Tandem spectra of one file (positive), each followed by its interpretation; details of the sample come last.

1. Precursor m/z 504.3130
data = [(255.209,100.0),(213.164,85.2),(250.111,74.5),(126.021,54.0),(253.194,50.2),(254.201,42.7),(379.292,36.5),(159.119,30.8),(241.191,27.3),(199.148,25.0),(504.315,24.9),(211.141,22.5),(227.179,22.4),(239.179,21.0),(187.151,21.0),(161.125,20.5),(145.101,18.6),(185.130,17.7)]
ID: Tentative composition C29H46NO4S+. Possibly formed in the source. RT = 290 s.
Peak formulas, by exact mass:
504.315: precursor
255.209: C19H27+
253.194: C19H25+
250.111: C10H20NO4S+
239.179: C18H23+
227.179: C17H23+
213.164: C16H21+
199.148: C15H19+
187.151: C11H23S+
185.130: C14H17+
159.119: C9H19S+
145.101: C11H13+
126.021: C2H8NO3S+

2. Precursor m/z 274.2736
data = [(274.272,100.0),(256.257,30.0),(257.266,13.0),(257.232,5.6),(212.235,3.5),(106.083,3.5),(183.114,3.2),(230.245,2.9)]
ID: Tentative composition C16H36NO2+. This scan alone may not settle the call. RT = 291 s

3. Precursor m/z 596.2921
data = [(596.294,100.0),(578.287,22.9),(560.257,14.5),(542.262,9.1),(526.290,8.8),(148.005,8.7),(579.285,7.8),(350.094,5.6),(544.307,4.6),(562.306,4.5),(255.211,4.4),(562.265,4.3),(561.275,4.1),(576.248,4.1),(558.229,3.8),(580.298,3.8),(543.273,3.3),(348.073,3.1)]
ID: Mass differences fit H2S to 562.306, 3 H2O to 542.262. RT = 291 s

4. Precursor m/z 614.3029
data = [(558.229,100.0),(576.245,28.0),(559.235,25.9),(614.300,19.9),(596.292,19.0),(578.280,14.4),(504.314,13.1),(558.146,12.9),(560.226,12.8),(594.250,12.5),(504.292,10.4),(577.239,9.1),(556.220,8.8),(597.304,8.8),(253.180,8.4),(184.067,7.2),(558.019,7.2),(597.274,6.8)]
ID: Mass differences fit H2O to 596.292, 2 H2O to 578.280. Candidate ion formulas, none certain: C37H39F3N3O2+ 0.98. The first would be C37H38F3N3O2 as [M+H]+. Under C37H39F3N3O2+: fragment formulas: 597.274 C37H36F3N2O2+, 596.292 C37H37F3N3O+, 578.280 C37H35F3N3+, 558.229 C33H31F3N3O2+, 556.220 C33H29F3N3O2+. RT = 292 s

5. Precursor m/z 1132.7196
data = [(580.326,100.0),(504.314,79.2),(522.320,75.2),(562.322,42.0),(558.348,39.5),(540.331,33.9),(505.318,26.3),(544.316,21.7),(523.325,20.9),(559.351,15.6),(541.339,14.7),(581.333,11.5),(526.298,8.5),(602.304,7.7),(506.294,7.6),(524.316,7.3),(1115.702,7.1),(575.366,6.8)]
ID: Ion formula C58H106N3O14S2+; adduct and structure open. This ion alone may not settle the call. Some main peaks are unassigned, so the spectrum may be mixed. RT = 293 s

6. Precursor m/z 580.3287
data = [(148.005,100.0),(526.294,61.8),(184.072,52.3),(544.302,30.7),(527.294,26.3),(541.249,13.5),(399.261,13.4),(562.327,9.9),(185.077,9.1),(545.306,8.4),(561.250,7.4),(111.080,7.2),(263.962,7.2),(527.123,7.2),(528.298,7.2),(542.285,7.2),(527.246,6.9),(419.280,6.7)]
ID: Mass differences fit 3 H2O to 526.294. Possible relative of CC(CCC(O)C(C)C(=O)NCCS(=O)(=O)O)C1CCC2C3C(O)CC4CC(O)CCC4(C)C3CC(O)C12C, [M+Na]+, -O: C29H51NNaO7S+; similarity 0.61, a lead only. RT = 311 s

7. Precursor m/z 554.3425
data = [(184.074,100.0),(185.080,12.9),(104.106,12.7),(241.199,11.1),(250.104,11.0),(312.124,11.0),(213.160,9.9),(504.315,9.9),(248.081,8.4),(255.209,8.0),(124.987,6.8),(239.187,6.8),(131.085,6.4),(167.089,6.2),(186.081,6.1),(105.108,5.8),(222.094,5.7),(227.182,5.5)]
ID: C26H53NO9P+; most likely C26H52NO9P as [M+H]+. No structure assigned. Class: Glycerophospholipids. This scan alone may not settle the call. RT = 314 s.
Peak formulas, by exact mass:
255.209: C19H27+
185.080: C9H13O4+
167.089: C6H15O5+
131.085: C10H11+
104.106: C5H14NO+
Possible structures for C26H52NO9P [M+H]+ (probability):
CC(=O)OC(COCCCCCCCCCCCCCCCC(=O)O)COP(=O)([O-])OCC[N+](C)(C)C: 0.08
other: 0.92

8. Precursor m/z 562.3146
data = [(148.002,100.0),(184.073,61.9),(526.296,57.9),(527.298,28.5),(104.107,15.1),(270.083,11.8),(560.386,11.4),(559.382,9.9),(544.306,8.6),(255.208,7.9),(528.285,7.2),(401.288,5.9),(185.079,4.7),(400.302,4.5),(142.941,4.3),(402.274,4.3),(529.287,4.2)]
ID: Mass differences fit 2 H2O to 526.296. Candidate ion formulas, none certain: C34H44NO6+ 0.64; C27H49NO9P+ 0.31. Under C34H44NO6+: main product ions: 544.306 C34H42NO5+, 526.296 C34H40NO4+, 255.208 C19H27+, 185.079 C9H13O4+, 104.107 C5H14NO+. RT = 317 s

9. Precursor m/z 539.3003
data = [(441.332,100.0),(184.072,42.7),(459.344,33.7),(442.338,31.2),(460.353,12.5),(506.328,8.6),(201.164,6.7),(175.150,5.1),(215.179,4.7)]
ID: Mass differences fit SO3 to 459.344. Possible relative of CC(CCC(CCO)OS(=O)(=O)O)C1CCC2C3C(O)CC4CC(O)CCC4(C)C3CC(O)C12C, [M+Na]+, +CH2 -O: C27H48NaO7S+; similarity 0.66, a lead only. RT = 329 s

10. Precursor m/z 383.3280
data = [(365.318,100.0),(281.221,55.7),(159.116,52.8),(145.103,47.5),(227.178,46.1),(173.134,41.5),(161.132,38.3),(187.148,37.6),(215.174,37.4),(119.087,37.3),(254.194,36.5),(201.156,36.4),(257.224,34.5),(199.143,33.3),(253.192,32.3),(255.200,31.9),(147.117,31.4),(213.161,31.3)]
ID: Ion formula C27H43O+; adduct and structure open. This scan alone may not settle the call. RT = 330 s

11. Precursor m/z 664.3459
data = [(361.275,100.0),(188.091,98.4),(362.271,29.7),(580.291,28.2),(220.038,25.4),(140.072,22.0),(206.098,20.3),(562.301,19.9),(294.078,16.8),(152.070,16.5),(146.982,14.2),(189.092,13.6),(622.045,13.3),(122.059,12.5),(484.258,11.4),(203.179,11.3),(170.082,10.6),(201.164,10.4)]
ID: C31H55NO12P+; most likely C31H54NO12P as [M+H]+. No structure assigned. This scan alone may not settle the call. RT = 340 s.
Peak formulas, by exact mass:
580.291: C26H47NO11P+ (C5H8O lost)
484.258: C28H39NO4P+
294.078: C17H12NO4+
203.179: C15H23+
201.164: C15H21+
188.091: C8H14NO4+
170.082: C8H12NO3+
152.070: C8H10NO2+
122.059: C7H8NO+
Possible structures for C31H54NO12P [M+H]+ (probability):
CCCCCC=CCC=CCC=CCC=CCCCC(=O)OC(CO)COP(=O)(O)OCCNCC1(O)OCC(O)C(O)C1O (in silico): 0.09
CCCCCC=CCC=CCC=CCC=CCCCC(=O)OCC(O)COP(=O)(O)OCCNCC1(O)OCC(O)C(O)C1O (in silico): 0.05
other: 0.86

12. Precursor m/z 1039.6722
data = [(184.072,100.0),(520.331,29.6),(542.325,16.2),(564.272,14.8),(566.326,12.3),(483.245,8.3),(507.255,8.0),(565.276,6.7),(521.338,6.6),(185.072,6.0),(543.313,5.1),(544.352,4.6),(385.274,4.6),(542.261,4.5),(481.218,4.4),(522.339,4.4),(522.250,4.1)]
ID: Likely the lipid LPC 18:2 (C26H50NO7P, [2M+H]+). This ion alone may not settle the call. RT = 342 s.
Peak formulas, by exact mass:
184.072: C5H15NO4P+

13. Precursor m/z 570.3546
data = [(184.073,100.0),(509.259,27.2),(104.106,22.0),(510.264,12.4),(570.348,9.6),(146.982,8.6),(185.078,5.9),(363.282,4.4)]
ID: C30H53NO7P+; most likely C30H52NO7P as [M+H]+. No structure assigned. Class: Glycerophospholipids. This scan alone may not settle the call. RT = 356 s.
Peak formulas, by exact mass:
570.348: precursor
184.073: C5H15NO4P+
104.106: C5H14NO+

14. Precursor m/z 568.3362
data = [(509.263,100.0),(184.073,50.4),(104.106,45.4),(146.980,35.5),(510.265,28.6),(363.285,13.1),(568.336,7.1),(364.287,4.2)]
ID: C28H52NNaO7P+; most likely C28H52NO7P as [M+Na]+. No structure assigned. Class: Glycerophospholipids. RT = 358 s.
Peak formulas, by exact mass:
568.336: precursor
509.263: C25H43NaO7P+ (C3H9N lost)
146.980: C2H5NaO4P+
104.106: C5H14NO+

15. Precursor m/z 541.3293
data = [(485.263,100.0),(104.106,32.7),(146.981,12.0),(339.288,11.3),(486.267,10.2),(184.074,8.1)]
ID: Tentative composition C27H51NaO7P+. This ion alone may not settle the call. RT = 364 s.
Peak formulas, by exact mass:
485.263: C23H43NaO7P+ (C4H8 lost)
146.981: C2H5NaO4P+

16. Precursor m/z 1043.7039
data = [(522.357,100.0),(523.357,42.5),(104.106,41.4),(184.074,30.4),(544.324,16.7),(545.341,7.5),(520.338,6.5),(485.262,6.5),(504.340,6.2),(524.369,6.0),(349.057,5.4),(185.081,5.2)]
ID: Ion formula C52H105N2O14P2+; adduct and structure open. Some main peaks are unassigned, so the spectrum may be mixed. RT = 365 s

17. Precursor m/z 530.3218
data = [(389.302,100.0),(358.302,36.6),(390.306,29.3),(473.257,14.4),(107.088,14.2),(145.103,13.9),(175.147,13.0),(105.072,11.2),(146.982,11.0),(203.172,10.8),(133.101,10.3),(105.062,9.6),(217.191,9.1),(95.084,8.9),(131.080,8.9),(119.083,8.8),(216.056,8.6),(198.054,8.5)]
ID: Likely the lipid LPE 22:4 (C27H48NO7P, [M+H]+). RT = 368 s.
Peak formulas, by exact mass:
389.302: C25H41O3+
175.147: C13H19+
133.101: C10H13+
95.084: C7H11+

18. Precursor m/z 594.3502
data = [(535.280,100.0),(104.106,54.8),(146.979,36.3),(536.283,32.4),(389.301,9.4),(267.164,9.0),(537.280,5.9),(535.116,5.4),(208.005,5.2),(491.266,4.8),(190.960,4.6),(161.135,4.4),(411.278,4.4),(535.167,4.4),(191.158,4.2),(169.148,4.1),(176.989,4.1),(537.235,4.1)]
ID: A weak lead: LPC 22:4, C30H54NO7P, [M+Na]+. RT = 370 s.
Peak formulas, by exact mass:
535.280: C27H45NaO7P+ (C3H9N lost)
104.106: C5H14NO+

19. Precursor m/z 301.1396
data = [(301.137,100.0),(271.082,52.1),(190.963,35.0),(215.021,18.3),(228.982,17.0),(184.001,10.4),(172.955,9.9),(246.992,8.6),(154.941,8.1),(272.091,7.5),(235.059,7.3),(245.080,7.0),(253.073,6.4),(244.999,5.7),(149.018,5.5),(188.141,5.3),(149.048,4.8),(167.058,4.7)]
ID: Tentative composition C16H22NaO4+. This scan alone may not settle the call. Some main peaks are unassigned, so the spectrum may be mixed. RT = 383 s

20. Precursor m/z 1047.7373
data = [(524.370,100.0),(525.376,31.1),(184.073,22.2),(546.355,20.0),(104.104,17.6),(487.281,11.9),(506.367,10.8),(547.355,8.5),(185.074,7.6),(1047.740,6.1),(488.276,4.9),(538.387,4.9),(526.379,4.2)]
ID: Ion formula C52H109N2O14P2+; adduct and structure open. Some main peaks are unassigned, so the spectrum may be mixed. RT = 387 s

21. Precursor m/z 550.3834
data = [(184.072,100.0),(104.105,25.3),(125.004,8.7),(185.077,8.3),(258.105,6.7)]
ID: [M+H]+ of LPC 20:1, C28H56NO7P. This scan alone may not settle the call. RT = 393 s.
Peak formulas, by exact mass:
184.072: C5H15NO4P+

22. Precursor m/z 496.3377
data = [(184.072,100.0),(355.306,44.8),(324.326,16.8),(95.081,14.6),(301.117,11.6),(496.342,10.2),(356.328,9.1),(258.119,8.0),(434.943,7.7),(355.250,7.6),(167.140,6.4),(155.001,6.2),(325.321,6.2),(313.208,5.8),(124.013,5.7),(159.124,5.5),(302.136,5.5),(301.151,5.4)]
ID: Tentative composition C24H51NO7P+. RT = 395 s.
Peak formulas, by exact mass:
496.342: precursor
324.326: C21H42NO+
302.136: C10H25NO7P+
184.072: C5H15NO4P+

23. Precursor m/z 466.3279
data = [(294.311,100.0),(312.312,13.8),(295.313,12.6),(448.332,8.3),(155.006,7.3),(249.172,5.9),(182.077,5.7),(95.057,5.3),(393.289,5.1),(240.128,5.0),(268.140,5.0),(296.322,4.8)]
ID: Ion formula C23H49NO6P+; adduct and structure open. This scan alone may not settle the call. RT = 397 s

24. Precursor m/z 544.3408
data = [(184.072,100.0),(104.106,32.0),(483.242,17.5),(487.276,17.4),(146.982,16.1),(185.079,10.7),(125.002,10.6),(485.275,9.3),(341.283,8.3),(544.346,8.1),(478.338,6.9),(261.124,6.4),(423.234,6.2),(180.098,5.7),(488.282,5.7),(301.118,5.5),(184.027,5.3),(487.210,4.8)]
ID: Likely the lipid LPC 20:4 (C28H50NO7P, [M+H]+). RT = 404 s.
Peak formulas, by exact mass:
487.276: C25H44O7P+ (C3H7N lost)
341.283: C24H37O+
301.118: C14H22O5P+
261.124: C12H22O4P+
185.079: C9H13O4+
184.072: C5H15NO4P+
146.982: C4H4O4P+
104.106: C5H14NO+

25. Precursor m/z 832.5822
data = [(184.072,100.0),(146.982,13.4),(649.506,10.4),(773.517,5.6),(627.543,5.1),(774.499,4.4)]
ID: C48H83NO8P+; most likely C48H82NO8P as [M+H]+. No structure assigned. Class: Glycerophospholipids. RT = 408 s.
Peak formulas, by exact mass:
774.499: C44H73NO8P+ (C4H10 lost)
773.517: C45H74O8P+ (C3H9N lost)
184.072: C5H15NO4P+
146.982: C4H4O4P+

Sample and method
Source given for the study: animalia
Instrument: maXis
Preparation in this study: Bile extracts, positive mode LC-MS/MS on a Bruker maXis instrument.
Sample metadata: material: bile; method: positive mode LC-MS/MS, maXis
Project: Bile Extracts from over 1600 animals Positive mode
Keywords: Bile Acids, Animals, Bile Salts
